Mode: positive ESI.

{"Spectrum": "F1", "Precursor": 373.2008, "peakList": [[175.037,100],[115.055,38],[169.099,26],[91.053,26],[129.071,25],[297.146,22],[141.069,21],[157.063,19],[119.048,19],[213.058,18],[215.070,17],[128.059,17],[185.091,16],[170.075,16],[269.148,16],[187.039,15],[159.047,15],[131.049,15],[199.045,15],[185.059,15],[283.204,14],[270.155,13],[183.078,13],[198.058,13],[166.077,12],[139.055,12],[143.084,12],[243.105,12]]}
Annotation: Ion formula probably C22H29O5+. (p = 0.79). Eluted at 4.6 min.
Structure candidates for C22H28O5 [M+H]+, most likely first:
- 16-phenyl tetranor Prostaglandin E2, O=C(O)CCCC=CCC1C(=O)CC(O)C1C=CC(O)Cc1ccccc1, p=0.10
- CCCCCCOC(=O)C12OC1(CC=C(C)C)C(O)c1ccccc1C2=O (in silico), p=0.04
- none of these, p=0.86
Peaks:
- m/z 91.053 C7H7+
- m/z 115.055 C9H7+
- m/z 119.048 C8H7O+
- m/z 129.071 C10H9+
- m/z 131.049 C9H7O+
- m/z 139.055 C11H7+
- m/z 141.069 C11H9+
- m/z 143.084 C11H11+
- m/z 175.037 C10H7O3+
- m/z 183.078 C13H11O+
- m/z 185.059 C12H9O2+
- m/z 187.039 C11H7O3+
- m/z 215.070 C13H11O3+
- m/z 283.204 C20H27O+
- m/z 297.146 C19H21O3+

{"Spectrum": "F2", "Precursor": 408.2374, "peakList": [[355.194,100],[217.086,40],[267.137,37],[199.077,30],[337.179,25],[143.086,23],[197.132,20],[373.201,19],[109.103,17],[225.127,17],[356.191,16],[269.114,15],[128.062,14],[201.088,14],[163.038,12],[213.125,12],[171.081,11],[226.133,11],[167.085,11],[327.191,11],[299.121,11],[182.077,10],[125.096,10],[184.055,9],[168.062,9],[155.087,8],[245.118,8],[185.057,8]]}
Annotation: Ion formula probably C22H34NO6+. (p = 0.74). Eluted at 2.8 min.
Peaks:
- m/z 125.096 C8H13O+
- m/z 143.086 C11H11+
- m/z 155.087 C12H11+
- m/z 163.038 C9H7O3+
- m/z 167.085 C13H11+
- m/z 171.081 C12H11O+
- m/z 197.132 C15H17+
- m/z 199.077 C13H11O2+
- m/z 217.086 C13H13O3+
- m/z 245.118 C15H17O3+
- m/z 337.179 C22H25O3+
- m/z 355.194 C22H27O4+
- m/z 373.201 C22H29O5+

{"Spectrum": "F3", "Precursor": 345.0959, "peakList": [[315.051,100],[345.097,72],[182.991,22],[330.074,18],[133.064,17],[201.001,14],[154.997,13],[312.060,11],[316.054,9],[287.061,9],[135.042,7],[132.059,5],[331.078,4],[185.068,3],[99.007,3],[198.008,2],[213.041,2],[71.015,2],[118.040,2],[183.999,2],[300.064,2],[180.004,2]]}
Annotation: [M+H]+ of C18H16O7, probably Nevadensin, COc1ccc(-c2cc(=O)c3c(O)c(OC)c(O)c(OC)c3o2)cc1. (p = 0.75). Eluted at 3.2 min.
Structure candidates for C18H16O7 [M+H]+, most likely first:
- Nevadensin, COc1ccc(-c2cc(=O)c3c(O)c(OC)c(O)c(OC)c3o2)cc1, p=0.75
- none of these, p=0.25
Peaks:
- m/z 133.064 C9H9O+
- m/z 201.001 C7H5O7+
- m/z 315.051 C16H11O7+
- m/z 345.097 precursor

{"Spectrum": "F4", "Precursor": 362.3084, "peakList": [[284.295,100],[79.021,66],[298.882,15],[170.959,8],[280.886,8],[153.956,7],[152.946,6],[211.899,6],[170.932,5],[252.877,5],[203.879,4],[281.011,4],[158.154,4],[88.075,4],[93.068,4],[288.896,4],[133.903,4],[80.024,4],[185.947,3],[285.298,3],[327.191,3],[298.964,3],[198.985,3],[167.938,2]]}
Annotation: Ion formula probably C23H40NO2+. A better scan would help confirm this. Eluted at 4.9 min.

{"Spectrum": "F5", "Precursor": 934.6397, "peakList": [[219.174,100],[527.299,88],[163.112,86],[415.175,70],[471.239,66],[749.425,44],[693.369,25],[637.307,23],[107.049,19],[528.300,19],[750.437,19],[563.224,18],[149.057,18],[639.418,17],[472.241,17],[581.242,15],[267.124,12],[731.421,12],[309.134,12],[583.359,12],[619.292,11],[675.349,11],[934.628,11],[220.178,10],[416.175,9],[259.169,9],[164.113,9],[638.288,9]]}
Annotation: [M+NH4]+ of C56H84O10, probably CC(C)(C)c1cc(CCC(=O)OCC(CO)(COC(=O)CCc2cc(C(C)(C)C)c(O)c(C(C)(C)C)c2)COC(=O)CCc2cc(C(C)(C)C)c(O)c(C(C)(C)C)c2)cc(C(C)(C)C)c1O. (p = 0.74). Eluted at 5.4 min.
Structure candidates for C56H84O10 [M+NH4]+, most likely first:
- CC(C)(C)c1cc(CCC(=O)OCC(CO)(COC(=O)CCc2cc(C(C)(C)C)c(O)c(C(C)(C)C)c2)COC(=O)CCc2cc(C(C)(C)C)c(O)c(C(C)(C)C)c2)cc(C(C)(C)C)c1O, p=0.74
- none of these, p=0.26
Peaks:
- m/z 107.049 C7H7O+ hydroxybenzyl
- m/z 163.112 C11H15O+
- m/z 219.174 C15H23O+
- m/z 259.169 C17H23O2+
- m/z 267.124 C14H19O5+
- m/z 309.134 C16H21O6+
- m/z 415.175 C23H27O7+
- m/z 416.175 C22H26NO7+
- m/z 471.239 C27H35O7+
- m/z 527.299 C31H43O7+
- m/z 581.242 C32H37O10+
- m/z 583.359 C35H51O7+
- m/z 637.307 C36H45O10+
- m/z 639.418 C39H59O7+
- m/z 693.369 C40H53O10+
- m/z 749.425 C44H61O10+

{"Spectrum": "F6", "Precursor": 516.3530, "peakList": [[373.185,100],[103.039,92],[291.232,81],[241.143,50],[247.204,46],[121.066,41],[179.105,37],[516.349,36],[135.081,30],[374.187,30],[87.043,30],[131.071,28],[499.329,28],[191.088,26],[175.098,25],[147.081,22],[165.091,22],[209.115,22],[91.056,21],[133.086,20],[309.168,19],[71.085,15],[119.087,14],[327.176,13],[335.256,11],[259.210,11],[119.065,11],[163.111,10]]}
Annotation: [M+NH4]+ of C27H46O8; a weak lead is CCCCCCCCCc1ccc(OCCOCCOCCOCCOCCOCC(=O)O)cc1 or something close to it. (p = 0.52). Eluted at 4.1 min.
Structure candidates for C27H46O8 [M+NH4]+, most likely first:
- CCCCCCCCCc1ccc(OCCOCCOCCOCCOCCOCC(=O)O)cc1, p=0.42
- CCC(C)CCC(CC)c1ccc(OCCOCCOCCOCCOCCOCC(=O)O)cc1, p=0.08
- none of these, p=0.50
Peaks:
- m/z 71.085 C5H11+
- m/z 87.043 C4H7O2+
- m/z 91.056 C7H7+
- m/z 103.039 C4H7O3+
- m/z 119.087 C9H11+
- m/z 121.066 C8H9O+
- m/z 131.071 C6H11O3+
- m/z 135.081 C9H11O+
- m/z 147.081 C10H11O+
- m/z 163.111 C11H15O+
- m/z 165.091 C10H13O2+
- m/z 175.098 C8H15O4+
- m/z 179.105 C11H15O2+
- m/z 209.115 C12H17O3+
- m/z 241.143 C13H21O4+
- m/z 247.204 C17H27O+
- m/z 291.232 C19H31O2+
- m/z 335.256 C21H35O3+
- m/z 373.185 C18H29O8+
- m/z 499.329 C27H47O8+
- m/z 516.349 precursor

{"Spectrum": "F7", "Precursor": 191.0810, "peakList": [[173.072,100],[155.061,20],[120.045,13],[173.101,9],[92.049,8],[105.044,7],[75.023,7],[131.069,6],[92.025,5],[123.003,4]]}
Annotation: [M+H]+ of C10H10N2O2, probably 2-[(1S)-1-hydroxyethyl]-1H-quinazolin-4-one, CC(O)c1nc(O)c2ccccc2n1. (p = 0.78). Eluted at 2.1 min.
Structure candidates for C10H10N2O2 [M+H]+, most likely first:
- 2-[(1S)-1-hydroxyethyl]-1H-quinazolin-4-one, CC(O)c1nc(O)c2ccccc2n1, p=0.78
- 4-(2-hydroxyethyl)-3H-quinazolin-2-one, O=c1nc2ccccc2c(CCO)[nH]1, p=0.04
- none of these, p=0.18
Peaks:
- m/z 92.049 C6H6N+
- m/z 105.044 C6H5N2+
- m/z 120.045 C7H6NO+
- m/z 155.061 C10H7N2+
- m/z 173.072 C10H9N2O+

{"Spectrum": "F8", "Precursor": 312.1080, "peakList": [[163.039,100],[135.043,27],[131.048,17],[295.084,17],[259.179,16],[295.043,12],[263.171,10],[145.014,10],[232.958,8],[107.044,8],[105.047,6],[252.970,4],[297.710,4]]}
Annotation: Ion formula probably C14H18NO7+. (p = 0.58). Eluted at 2.3 min.
Peaks:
- m/z 131.048 C9H7O+
- m/z 135.043 C8H7O2+
- m/z 145.014 C5H5O5+
- m/z 163.039 C9H7O3+
- m/z 295.084 C14H15O7+

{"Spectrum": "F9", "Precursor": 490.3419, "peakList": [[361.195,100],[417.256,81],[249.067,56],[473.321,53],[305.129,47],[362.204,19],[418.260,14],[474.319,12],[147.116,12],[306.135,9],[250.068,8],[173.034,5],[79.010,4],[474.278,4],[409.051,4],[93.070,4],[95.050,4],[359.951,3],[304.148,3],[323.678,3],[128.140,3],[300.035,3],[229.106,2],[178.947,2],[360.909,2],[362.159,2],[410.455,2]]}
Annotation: Ion formula probably C29H49NO3P+. Class: Benzene and substituted derivatives. (p = 0.78). Eluted at 5.2 min.
Structure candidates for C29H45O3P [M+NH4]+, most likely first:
- bis(2,4-ditert-butylphenyl) methyl phosphite, COP(Oc1ccc(C(C)(C)C)cc1C(C)(C)C)Oc1ccc(C(C)(C)C)cc1C(C)(C)C, p=0.30
- CC(C)(C)c1ccc(OP(C)(=O)Oc2ccc(C(C)(C)C)cc2C(C)(C)C)c(C(C)(C)C)c1, p=0.11
- none of these, p=0.59
Peaks:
- m/z 147.116 C11H15+
- m/z 305.129 C17H22O3P+
- m/z 361.195 C21H30O3P+
- m/z 417.256 C25H38O3P+
- m/z 473.321 C29H46O3P+

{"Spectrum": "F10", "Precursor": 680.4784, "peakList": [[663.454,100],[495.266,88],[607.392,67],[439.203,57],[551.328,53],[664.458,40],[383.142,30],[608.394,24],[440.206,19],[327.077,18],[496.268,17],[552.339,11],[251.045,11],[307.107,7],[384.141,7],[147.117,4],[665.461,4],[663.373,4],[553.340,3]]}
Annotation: [M+NH4]+ of C42H63O4P, probably Tris(2,4-di-tert-butylphenyl)phosphate, CC(C)(C)c1ccc(OP(=O)(Oc2ccc(C(C)(C)C)cc2C(C)(C)C)Oc2ccc(C(C)(C)C)cc2C(C)(C)C)c(C(C)(C)C)c1. (p = 0.85). Eluted at 6.9 min.
Structure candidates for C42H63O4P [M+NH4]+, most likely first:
- Tris(2,4-di-tert-butylphenyl)phosphate, CC(C)(C)c1ccc(OP(=O)(Oc2ccc(C(C)(C)C)cc2C(C)(C)C)Oc2ccc(C(C)(C)C)cc2C(C)(C)C)c(C(C)(C)C)c1, p=0.85
- none of these, p=0.15
Peaks:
- m/z 147.117 C11H15+
- m/z 251.045 C12H12O4P+
- m/z 307.107 C16H20O4P+
- m/z 383.142 C22H24O4P+
- m/z 439.203 C26H32O4P+
- m/z 495.266 C30H40O4P+
- m/z 551.328 C34H48O4P+
- m/z 607.392 C38H56O4P+
- m/z 663.454 C42H64O4P+

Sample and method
MS platform: Maxis II HD Bruker q-TOF
Sample: run type: standard; material: 2-[(1S)-1-hydroxyethyl]-1H-quinazolin-4-one
Project: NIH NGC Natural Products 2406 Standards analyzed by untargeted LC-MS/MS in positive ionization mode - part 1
